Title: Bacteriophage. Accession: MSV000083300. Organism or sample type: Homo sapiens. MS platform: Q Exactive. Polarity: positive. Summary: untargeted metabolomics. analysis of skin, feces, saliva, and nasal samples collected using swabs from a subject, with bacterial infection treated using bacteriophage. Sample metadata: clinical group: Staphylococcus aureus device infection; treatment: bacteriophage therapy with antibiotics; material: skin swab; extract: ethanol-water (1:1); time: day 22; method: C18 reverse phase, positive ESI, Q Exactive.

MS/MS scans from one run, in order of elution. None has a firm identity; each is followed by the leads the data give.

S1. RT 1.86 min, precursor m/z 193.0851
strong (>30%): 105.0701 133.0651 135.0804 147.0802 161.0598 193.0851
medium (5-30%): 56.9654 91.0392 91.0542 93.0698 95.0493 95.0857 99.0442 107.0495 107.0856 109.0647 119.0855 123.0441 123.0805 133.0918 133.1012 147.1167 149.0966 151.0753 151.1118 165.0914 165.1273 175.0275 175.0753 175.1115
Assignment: Mass differences fit CH4O to 161.0598, CH2O2 to 147.0802, C2H4O2 to 133.0651, C2H2O3 to 119.0855. Small ions: 165.0914 C10H13O2+, 149.0966 C10H13O+, 135.0804 C9H11O+, 133.1012 C10H13+, 123.0805 C8H11O+, 123.0441 C7H7O2+, 119.0855 C9H11+, 109.0647 C7H9O+, 107.0856 C8H11+, 107.0495 C7H7O+, 105.0701 C8H9+, 99.0442 C5H7O2+, 95.0857 C7H11+, 95.0493 C6H7O+, 93.0698 C7H9+, 91.0542 C7H7+, 91.0392 C3H7O3+.

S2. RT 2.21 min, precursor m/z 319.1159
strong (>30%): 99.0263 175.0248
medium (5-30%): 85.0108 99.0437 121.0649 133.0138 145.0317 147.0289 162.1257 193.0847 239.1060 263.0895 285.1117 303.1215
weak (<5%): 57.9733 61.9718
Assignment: Small ions: 147.0289 C5H7O5+, 121.0649 C8H9O+, 99.0437 C5H7O2+.

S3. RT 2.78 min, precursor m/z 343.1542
strong (>30%): 181.0497 [C9H9O4+]
medium (5-30%): 81.0337 [C5H5O+] 109.0286 [C6H5O2+] 140.0469 155.0703 [C8H11O3+] 167.0704 [C9H11O3+] 181.0851 [C10H13O3+] 189.0912 [C12H13O2+] 325.0922
weak (<5%): 69.0339 [C4H5O+] 85.0286 [C4H5O2+] 199.0602
Assignment: Best ion formula, uncertain: C20H23O5+.

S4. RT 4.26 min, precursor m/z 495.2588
strong (>30%): 125.0960 [C8H13O+] 207.0662 [C11H11O4+] 305.1385 [C17H21O5+] 323.1497 [C17H23O6+]
medium (5-30%): 59.0497 [C3H7O+] 71.0495 [C4H7O+] 79.0545 [C6H7+] 81.0701 [C6H9+] 85.0650 [C5H9O+] 93.0700 [C7H9+] 95.0855 [C7H11+] 97.0648 [C6H9O+] 99.0440 [C5H7O2+] 105.0700 [C8H9+] 107.0485 [C7H7O+] 107.0854 [C8H11+] 109.0653 [C7H9O+] 109.1013 [C8H13+] 111.0804 [C7H11O+] 121.1017 [C9H13+] 123.0804 [C8H11O+] 127.0758 [C7H11O2+] 135.0797 [C9H11O+] 147.0448 [C9H7O2+] 159.1170 [C12H15+] 167.0703 [C9H11O3+] 177.0538 [C10H9O3+] 183.0646 [C9H11O4+] 245.1175 [C15H17O3+] 249.1096 251.1129 [C10H19O7+] 273.1115 [C16H17O4+] 277.1441 [C16H21O4+] 287.1281 [C17H19O4+] 291.1219 [C16H19O5+] 335.1490 [C18H23O6+]
Assignment: Best ion formula, uncertain: C26H39O9+.

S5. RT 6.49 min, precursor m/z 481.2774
strong (>30%): 481.2762 [C24H42NaO8+ precursor]
medium (5-30%): 91.0543 [C7H7+] 117.0696 [C9H9+]
weak (<5%): 55.0548 [C4H7+] 57.0704 [C4H9+] 67.0546 [C5H7+] 69.0701 [C5H9+] 81.0699 [C6H9+] 87.0441 [C4H7O2+] 89.0601 [C4H9O2+] 92.0576 95.0855 [C7H11+] 97.1014 [C7H13+] 118.0732 125.0955 [C8H13O+] 137.1323 [C10H17+] 143.0862 [C11H11+] 151.0960 [C6H15O4+] 326.2563 425.2140 [C20H34NaO8+ loss of C4H8]
Assignment: Likely formula C24H42O8 ([M+Na]+, ion C24H42NaO8+). Class: Carboxylic acids and derivatives. Another ion of the same compound would help confirm this.

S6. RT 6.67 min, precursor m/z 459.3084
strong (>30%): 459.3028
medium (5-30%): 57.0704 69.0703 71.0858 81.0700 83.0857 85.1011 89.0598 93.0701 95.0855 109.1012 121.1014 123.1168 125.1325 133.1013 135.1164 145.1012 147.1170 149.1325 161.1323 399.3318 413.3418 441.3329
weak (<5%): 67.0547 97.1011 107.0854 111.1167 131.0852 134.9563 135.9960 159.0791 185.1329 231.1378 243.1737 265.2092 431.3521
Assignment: Small ions: 161.1323 C12H17+, 149.1325 C11H17+, 147.1170 C11H15+, 145.1012 C11H13+, 135.1164 C10H15+, 133.1013 C10H13+, 131.0852 C10H11+, 125.1325 C9H17+, 123.1168 C9H15+, 121.1014 C9H13+, 111.1167 C8H15+, 109.1012 C8H13+, 107.0854 C8H11+, 97.1011 C7H13+, 95.0855 C7H11+, 93.0701 C7H9+, 89.0598 C4H9O2+, 85.1011 C6H13+, 83.0857 C6H11+, 81.0700 C6H9+, 71.0858 C5H11+, 69.0703 C5H9+, 67.0547 C5H7+, 57.0704 C4H9+.
